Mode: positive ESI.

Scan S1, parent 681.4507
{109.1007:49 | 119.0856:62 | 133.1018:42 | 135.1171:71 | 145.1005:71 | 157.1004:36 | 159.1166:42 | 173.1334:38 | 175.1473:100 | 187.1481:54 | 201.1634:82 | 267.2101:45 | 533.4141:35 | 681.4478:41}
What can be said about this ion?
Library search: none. Formula: undetermined. Fragments with one fitting formula: 159.1166 C12H15+, 157.1004 C12H13+, 145.1005 C11H13+, 119.0856 C9H11+, 109.1007 C8H13+. RT = 13.1 min

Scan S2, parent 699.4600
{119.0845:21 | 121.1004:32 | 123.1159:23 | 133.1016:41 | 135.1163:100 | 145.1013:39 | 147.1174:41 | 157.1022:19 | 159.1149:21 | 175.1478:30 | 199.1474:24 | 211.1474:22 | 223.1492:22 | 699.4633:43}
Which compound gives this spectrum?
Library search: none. Formula: undetermined. Fragments with one fitting formula: 145.1013 C11H13+, 119.0845 C9H11+. RT = 13.1 min

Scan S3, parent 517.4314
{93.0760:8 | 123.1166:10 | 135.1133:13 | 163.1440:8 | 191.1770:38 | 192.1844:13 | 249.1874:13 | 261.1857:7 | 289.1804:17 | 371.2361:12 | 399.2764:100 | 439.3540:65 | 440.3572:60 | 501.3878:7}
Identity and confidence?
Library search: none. Formula: undetermined. RT = 13.2 min

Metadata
Source given for the study: eudicotyledons
Acquired on: Maxis II q-TOF
Preparation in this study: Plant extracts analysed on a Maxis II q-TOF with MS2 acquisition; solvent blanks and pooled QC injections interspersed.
Study: Various plant parts
